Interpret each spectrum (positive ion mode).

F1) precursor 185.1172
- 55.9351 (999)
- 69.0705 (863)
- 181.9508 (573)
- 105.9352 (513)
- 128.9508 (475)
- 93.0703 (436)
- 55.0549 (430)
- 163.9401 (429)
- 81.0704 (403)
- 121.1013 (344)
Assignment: Best ion formula, uncertain: C10H17O3+. Much of the strong signal is not assigned to this ion. It comes off at 4.3 min.

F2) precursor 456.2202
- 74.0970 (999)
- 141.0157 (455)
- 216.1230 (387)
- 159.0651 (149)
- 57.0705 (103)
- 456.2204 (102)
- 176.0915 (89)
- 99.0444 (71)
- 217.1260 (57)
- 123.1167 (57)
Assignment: Small ions: 123.1167 C9H15+, 99.0444 C5H7O2+, 74.0970 C4H12N+. It comes off at 4.5 min.

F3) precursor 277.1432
- 256.9403 (999)
- 231.1381 (930) (C15H19O2+ loss of CH2O2)
- 277.1424 (526) (C16H21O4+ precursor)
- 261.0764 (524)
- 236.9401 (518)
- 105.0701 (424) (C8H9+)
- 159.1167 (416) (C12H15+)
- 185.1325 (405) (C14H17+ loss of C2H4O4)
- 171.1163 (370) (C13H15+)
- 203.1421 (363)
Assignment: The ion is C16H21O4+. This scan alone may not settle the call. (p = 0.97). It comes off at 4.4 min.

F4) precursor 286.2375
- 74.0970 (999)
- 265.8942 (157)
- 95.0860 (136) (C7H11+)
- 57.0705 (123) (C4H9+)
- 81.0705 (122) (C6H9+)
- 243.1380 (122)
- 197.1324 (117)
- 109.1016 (101) (C8H13+)
- 119.0858 (96) (C9H11+)
- 145.1011 (94) (C11H13+)
Assignment: Best ion formula, uncertain: C16H32NO3+. (p = 0.72). It comes off at 4.5 min.

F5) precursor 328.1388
- 74.0970 (999) (C4H12N+)
- 219.1014 (934) (C13H15O3+)
- 191.1067 (581) (C12H15O2+)
- 265.1065 (301)
- 247.0957 (214)
- 187.1113 (171) (C13H15O+)
- 220.1056 (148)
- 225.1272 (140)
- 147.1170 (140) (C11H15+)
- 173.0951 (108)
Assignment: Best ion formula, uncertain: C15H22NO7+. (p = 0.90). It comes off at 4.4 min.

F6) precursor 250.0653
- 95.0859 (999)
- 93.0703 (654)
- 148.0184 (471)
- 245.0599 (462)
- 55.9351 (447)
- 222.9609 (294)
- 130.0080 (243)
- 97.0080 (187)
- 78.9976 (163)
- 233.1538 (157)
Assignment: Small ions: 95.0859 C7H11+, 93.0703 C7H9+. It comes off at 4.5 min.

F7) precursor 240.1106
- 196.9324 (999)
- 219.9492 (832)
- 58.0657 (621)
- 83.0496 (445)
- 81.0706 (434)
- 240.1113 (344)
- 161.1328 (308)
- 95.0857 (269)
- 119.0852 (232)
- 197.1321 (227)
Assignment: Small ions: 161.1328 C12H17+, 95.0857 C7H11+, 83.0496 C5H7O+. It comes off at 4.4 min.

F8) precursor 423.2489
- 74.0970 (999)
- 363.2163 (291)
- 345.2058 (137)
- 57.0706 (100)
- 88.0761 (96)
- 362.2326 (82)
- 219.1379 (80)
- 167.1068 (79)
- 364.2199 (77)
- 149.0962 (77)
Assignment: Small ions: 149.0962 C10H13O+, 88.0761 C4H10NO+, 74.0970 C4H12N+. Formula candidates: C22H35N2O6+ (74% of fragment height). It comes off at 4.3 min.

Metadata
Source given for the study: environmental samples
Acquired on: Q Exactive HF
Preparation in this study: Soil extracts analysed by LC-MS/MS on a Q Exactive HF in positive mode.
Material: forest soil
Setting: forest
Method: positive mode LC-MS/MS, Q Exactive HF
Data set: Tuebingen Forest Soil Meta-Metabolome
MassIVE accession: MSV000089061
